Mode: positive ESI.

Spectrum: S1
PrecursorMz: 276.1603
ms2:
- [108.068, 104]
- [132.047, 106]
- [146.060, 635, "C9H8NO+"]
- [147.067, 261]
- [149.020, 120]
- [149.081, 133]
- [175.064, 1000]
- [186.056, 131]
- [186.077, 108]
- [188.073, 235]
- [191.086, 108, "C15H11+ (loss of CH11NO3)"]
- [200.071, 108]
- [202.086, 161, "C12H12NO2+ (loss of C4H10O)"]
- [219.062, 119]
- [230.115, 157]
- [258.266, 115]
- [274.146, 124]
- [274.178, 119]
Annotation: Likely formula C16H21NO3 ([M+H]+, ion C16H22NO3+). Eluted at 10.6 min.

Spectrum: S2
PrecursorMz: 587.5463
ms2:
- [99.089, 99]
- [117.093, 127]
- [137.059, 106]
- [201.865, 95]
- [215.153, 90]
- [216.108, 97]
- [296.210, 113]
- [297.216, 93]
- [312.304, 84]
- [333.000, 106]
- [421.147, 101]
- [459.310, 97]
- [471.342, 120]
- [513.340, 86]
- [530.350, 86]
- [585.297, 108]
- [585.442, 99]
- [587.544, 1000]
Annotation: Composition C36H72N2NaO2+; not identified further. This ion alone may not settle the call. Eluted at 10.8 min.

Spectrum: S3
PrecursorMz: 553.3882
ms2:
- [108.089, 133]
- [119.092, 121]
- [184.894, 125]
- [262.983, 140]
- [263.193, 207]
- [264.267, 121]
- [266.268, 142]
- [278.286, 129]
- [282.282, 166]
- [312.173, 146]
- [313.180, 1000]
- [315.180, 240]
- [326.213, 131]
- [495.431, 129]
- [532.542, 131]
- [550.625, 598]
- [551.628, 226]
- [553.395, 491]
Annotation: Tentative composition C30H58NaO5S+. This scan alone may not settle the call. Some main peaks are unassigned, so the spectrum may be mixed. Eluted at 10.9 min.

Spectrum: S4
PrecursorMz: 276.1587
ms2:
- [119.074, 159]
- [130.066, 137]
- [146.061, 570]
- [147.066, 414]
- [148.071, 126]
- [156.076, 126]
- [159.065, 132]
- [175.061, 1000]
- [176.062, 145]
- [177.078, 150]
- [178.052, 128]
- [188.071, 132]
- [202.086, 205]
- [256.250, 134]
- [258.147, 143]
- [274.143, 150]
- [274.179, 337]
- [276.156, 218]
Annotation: Likely formula C16H21NO3 ([M+H]+, ion C16H22NO3+). Eluted at 9.5 min.

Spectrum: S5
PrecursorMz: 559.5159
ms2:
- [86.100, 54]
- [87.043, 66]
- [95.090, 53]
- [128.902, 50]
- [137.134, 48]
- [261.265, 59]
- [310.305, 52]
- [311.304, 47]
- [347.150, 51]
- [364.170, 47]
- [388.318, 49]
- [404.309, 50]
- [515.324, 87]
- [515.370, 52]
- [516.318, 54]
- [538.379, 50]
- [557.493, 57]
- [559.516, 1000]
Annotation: Tentative composition C34H68N2NaO2+. This ion alone may not settle the call. Eluted at 10.5 min.

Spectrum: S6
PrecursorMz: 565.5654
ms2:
- [264.270, 228, "C18H34N+"]
- [281.298, 185]
- [282.279, 1000, "C18H36NO+"]
- [283.282, 126]
- [284.292, 66]
- [285.283, 60]
- [299.305, 181, "C18H39N2O+"]
- [309.326, 232, "C20H41N2+"]
- [310.311, 772, "C20H40NO+"]
- [311.313, 242]
- [313.275, 59]
- [327.336, 282, "C20H43N2O+"]
- [328.346, 71]
- [425.397, 168]
- [516.341, 61]
- [522.407, 50]
- [548.538, 57, "C36H70NO2+ (loss of NH3)"]
- [563.371, 93]
Annotation: [M+H]+ of C36H72N2O2; probably N-[2-(hexadecanoylamino)ethyl]octadecanamide, CCCCCCCCCCCCCCCCCC(=O)NCCNC(=O)CCCCCCCCCCCCCCC or a near isomer. Likely class: Fatty Acyls. Eluted at 10.2 min.
Structure candidates for C36H72N2O2 [M+H]+, most likely first: 0.74 N-[2-(hexadecanoylamino)ethyl]octadecanamide, CCCCCCCCCCCCCCCCCC(=O)NCCNC(=O)CCCCCCCCCCCCCCC; 0.26 not listed

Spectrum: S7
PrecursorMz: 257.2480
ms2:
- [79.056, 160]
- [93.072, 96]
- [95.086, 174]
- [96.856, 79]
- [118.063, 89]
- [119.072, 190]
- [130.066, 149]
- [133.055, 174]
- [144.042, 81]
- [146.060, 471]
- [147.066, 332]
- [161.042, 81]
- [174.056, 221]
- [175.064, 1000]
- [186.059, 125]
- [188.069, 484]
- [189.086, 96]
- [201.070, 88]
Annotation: Tentative composition C16H33O2+. Some main peaks are unassigned, so the spectrum may be mixed. Eluted at 8.9 min.

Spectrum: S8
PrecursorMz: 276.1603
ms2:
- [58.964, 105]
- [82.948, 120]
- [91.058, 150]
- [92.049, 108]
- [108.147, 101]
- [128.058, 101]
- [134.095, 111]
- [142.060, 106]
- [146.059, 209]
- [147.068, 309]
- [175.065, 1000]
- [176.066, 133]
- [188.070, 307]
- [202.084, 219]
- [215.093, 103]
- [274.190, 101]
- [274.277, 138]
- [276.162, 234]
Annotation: Likely formula C16H21NO3 ([M+H]+, ion C16H22NO3+). Some main peaks are unassigned, so the spectrum may be mixed. Eluted at 11.1 min.

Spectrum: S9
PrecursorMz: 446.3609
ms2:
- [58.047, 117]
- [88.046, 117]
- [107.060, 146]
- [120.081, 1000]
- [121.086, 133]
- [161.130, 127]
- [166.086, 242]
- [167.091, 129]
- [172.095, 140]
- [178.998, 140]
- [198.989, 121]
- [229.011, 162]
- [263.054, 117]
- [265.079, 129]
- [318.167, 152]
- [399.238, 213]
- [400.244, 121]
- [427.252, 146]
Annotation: Likely formula C28H47NO3 ([M+H]+, ion C28H48NO3+). Eluted at 9.9 min.

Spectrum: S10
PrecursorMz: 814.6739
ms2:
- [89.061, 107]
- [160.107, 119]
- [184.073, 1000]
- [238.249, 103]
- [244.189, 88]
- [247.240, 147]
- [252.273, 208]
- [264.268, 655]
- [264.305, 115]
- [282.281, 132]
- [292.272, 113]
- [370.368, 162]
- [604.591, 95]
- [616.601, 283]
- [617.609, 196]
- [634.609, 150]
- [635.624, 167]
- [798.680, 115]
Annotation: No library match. No confident formula. Losses from the precursor: C6H12O6 to 634.609. Low-mass fragments fit 160.107 C6H14N3O2+. Eluted at 10.0 min.

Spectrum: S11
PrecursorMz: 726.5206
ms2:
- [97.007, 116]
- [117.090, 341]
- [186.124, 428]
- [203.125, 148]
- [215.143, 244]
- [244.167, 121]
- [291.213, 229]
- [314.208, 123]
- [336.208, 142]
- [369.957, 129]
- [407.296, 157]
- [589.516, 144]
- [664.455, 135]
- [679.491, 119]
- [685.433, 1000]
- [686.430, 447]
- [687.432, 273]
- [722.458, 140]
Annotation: Tentative composition C39H78KNO6P+. This ion alone may not settle the call. Eluted at 9.4 min.

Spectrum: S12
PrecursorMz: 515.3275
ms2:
- [152.066, 110]
- [197.036, 255, "C9H10O3P+"]
- [198.043, 110]
- [215.997, 106]
- [227.128, 103]
- [245.184, 101]
- [284.193, 128]
- [291.078, 816, "C15H16O4P+"]
- [292.080, 216]
- [347.140, 932, "C19H24O4P+"]
- [348.142, 383]
- [367.343, 101]
- [375.318, 108]
- [403.203, 1000, "C23H32O4P+"]
- [404.205, 414]
- [404.272, 112]
- [459.270, 228, "C27H40O4P+ (loss of C4H8)"]
- [513.512, 151]
Annotation: Likely formula C31H47O4P ([M+H]+, ion C31H48O4P+). Eluted at 9.5 min.
Structure candidates for C31H47O4P [M+H]+, most likely first: 0.06 CC(=O)CP(=O)(Oc1ccc(C(C)(C)C)cc1C(C)(C)C)Oc1ccc(C(C)(C)C)cc1C(C)(C)C (in silico); 0.06 CC(C)(C)c1cc2c(c(C(C)(C)C)c1)OP(=O)(O)Oc1c(cc(C(C)(C)C)cc1C(C)(C)C)CCC2; 0.88 not listed

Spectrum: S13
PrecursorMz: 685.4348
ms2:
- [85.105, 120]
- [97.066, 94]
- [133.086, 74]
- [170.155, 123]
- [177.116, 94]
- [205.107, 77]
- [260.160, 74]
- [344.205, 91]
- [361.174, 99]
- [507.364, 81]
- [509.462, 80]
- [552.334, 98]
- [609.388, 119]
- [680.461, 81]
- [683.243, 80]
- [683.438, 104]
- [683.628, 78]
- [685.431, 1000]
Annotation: Tentative composition C42H63NaO4P+. This ion alone may not settle the call. Eluted at 9.5 min.

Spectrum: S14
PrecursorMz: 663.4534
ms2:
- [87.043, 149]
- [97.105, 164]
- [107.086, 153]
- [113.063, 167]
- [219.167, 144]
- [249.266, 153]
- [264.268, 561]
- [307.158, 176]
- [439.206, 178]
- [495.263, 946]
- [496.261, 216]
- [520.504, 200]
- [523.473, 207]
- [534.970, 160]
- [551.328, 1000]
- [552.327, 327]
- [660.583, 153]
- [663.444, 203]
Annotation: [M+H]+ of C42H63O4P; best candidate, uncertain: Tris(2,4-di-tert-butylphenyl)phosphate, CC(C)(C)c1ccc(OP(=O)(Oc2ccc(C(C)(C)C)cc2C(C)(C)C)Oc2ccc(C(C)(C)C)cc2C(C)(C)C)c(C(C)(C)C)c1. Some main peaks are unassigned, so the spectrum may be mixed. Eluted at 9.4 min.

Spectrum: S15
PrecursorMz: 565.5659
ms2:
- [99.121, 46]
- [123.123, 47]
- [180.947, 47]
- [234.030, 50]
- [264.267, 165, "C18H34N+"]
- [279.234, 74]
- [281.293, 152]
- [282.279, 1000, "C18H36NO+"]
- [283.281, 371]
- [284.284, 118]
- [299.304, 259, "C18H39N2O+"]
- [300.308, 74]
- [309.324, 262, "C20H41N2+"]
- [310.311, 707, "C20H40NO+"]
- [311.312, 219]
- [327.337, 188, "C20H43N2O+"]
- [328.340, 82]
- [544.353, 54]
Annotation: Tentative composition C36H73N2O2+. Eluted at 10.7 min.
Structure candidates for C36H72N2O2 [M+H]+, most likely first: 0.27 N-[2-(hexadecanoylamino)ethyl]octadecanamide, CCCCCCCCCCCCCCCCCC(=O)NCCNC(=O)CCCCCCCCCCCCCCC; 0.07 N-[4-(hexadecanoylamino)butyl]hexadecanamide, CCCCCCCCCCCCCCCC(=O)NCCCCNC(=O)CCCCCCCCCCCCCCC; 0.66 not listed

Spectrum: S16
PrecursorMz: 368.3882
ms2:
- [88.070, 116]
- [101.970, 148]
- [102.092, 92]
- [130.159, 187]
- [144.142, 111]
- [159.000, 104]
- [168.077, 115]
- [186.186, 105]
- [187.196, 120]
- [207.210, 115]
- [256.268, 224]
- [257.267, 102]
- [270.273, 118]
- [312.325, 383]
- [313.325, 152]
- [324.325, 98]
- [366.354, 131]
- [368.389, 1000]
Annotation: Tentative composition C24H50NO+. Eluted at 11.0 min.

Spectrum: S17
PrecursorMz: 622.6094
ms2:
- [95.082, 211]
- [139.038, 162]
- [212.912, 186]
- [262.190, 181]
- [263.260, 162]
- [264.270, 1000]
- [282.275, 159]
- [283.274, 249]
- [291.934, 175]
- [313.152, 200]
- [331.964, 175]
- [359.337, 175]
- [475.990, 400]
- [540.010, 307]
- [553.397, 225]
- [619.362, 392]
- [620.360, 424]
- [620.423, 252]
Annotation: Tentative composition C40H80NO3+. This scan alone may not settle the call. Eluted at 11.0 min.

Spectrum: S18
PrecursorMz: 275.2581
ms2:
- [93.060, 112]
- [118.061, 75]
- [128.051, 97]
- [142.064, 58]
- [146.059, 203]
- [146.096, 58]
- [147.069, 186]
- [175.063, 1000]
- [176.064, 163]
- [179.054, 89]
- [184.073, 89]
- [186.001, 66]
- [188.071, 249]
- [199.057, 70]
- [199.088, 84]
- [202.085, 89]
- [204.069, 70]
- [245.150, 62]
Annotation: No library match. No confident formula. Eluted at 9.0 min.

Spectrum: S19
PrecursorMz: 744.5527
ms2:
- [91.052, 143]
- [109.102, 141, "C8H13+"]
- [117.093, 143]
- [184.074, 1000]
- [247.243, 146, "C18H31+"]
- [306.897, 141]
- [356.081, 159]
- [369.338, 155, "C23H45O3+"]
- [381.291, 152]
- [382.293, 220, "C22H40NO4+"]
- [385.229, 280]
- [404.205, 139]
- [558.516, 146]
- [591.494, 161]
- [603.527, 359]
- [605.547, 389]
- [606.558, 339]
- [682.478, 241, "C38H69NO7P+ (loss of C3H10O)"]
Annotation: Tentative composition C41H79NO8P+. Eluted at 9.1 min.

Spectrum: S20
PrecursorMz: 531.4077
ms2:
- [55.914, 71]
- [105.000, 1000, "C3H5O2S+"]
- [117.022, 68]
- [123.004, 71]
- [124.011, 73]
- [152.067, 68]
- [169.196, 99, "C12H25+"]
- [171.080, 66, "C12H11O+"]
- [199.155, 82]
- [201.163, 70, "C15H21+"]
- [249.141, 71]
- [251.872, 76]
- [273.190, 128, "C15H29O2S+"]
- [327.345, 70]
- [345.208, 118, "C18H33O4S+"]
- [415.286, 66, "C23H43O4S+"]
- [473.304, 67]
- [490.426, 72]
Annotation: [M+H]+ of C30H58O5S; a weak lead is CCCCCCCCCCCCOC(=O)CCSCCC(=O)OCCCCCCC(O)CCCCC or something close to it. Likely class: Carboxylic acids and derivatives. Eluted at 10.9 min.
Structure candidates for C30H58O5S [M+H]+, most likely first: 0.30 Didodecyl 3,3'-sulphinylbispropionate, CCCCCCCCCCCCOC(=O)CC[S+]([O-])CCC(=O)OCCCCCCCCCCCC; 0.06 CCCCCCCCCCCCOC(=O)CCSCCC(=O)OCCCCCCC(O)CCCCC; 0.64 not listed

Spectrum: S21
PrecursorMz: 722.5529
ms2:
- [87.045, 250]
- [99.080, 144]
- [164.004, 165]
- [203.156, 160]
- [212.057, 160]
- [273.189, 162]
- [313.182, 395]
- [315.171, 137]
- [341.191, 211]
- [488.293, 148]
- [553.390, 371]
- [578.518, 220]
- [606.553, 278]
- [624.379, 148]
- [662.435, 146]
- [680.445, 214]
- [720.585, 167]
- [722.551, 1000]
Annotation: Composition C40H77NNaO8+; not identified further. This ion alone may not settle the call. Eluted at 10.9 min.

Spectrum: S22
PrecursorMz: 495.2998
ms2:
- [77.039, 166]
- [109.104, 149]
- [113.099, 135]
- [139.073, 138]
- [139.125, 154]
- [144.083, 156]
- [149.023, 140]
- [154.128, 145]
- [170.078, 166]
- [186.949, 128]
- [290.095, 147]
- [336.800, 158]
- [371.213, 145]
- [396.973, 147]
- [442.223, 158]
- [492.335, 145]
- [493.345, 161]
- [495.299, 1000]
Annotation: Composition C29H45NaO3P+; not identified further. This ion alone may not settle the call. Some main peaks are unassigned, so the spectrum may be mixed. Eluted at 9.8 min.

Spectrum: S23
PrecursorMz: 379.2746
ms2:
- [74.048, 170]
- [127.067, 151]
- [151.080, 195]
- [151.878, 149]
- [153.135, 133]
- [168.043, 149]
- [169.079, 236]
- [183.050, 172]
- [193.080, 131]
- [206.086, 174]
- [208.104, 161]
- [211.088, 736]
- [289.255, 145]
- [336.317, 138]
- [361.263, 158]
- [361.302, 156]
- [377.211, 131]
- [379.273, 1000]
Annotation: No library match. No confident formula. Losses from the precursor: H2O to 361.263. Eluted at 10.4 min.

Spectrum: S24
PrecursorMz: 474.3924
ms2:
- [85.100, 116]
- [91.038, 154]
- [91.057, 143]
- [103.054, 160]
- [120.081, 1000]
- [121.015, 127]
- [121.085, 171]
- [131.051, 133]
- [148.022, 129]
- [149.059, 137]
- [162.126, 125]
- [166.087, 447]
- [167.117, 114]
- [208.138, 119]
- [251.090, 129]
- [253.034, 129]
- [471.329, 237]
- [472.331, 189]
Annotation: Likely formula C30H51NO3 ([M+H]+, ion C30H52NO3+). Eluted at 10.4 min.

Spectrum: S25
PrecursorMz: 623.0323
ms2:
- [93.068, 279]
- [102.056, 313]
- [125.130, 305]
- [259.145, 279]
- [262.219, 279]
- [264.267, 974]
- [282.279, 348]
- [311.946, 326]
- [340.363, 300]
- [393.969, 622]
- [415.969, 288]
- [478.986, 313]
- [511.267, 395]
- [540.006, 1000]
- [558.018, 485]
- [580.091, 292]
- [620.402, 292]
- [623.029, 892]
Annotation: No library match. No confident formula. Low-mass fragments fit 102.056 C4H8NO2+. Eluted at 10.4 min.

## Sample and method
Source given for the study: Homo sapiens
Instrument: maXis
Preparation in this study: Isolates cultured in artificial sputum medium in multiwell plates, extracted and analysed by LC-MS/MS on a maXis qTOF.
Sample: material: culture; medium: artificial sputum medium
Data set: CF Strains ASM Media
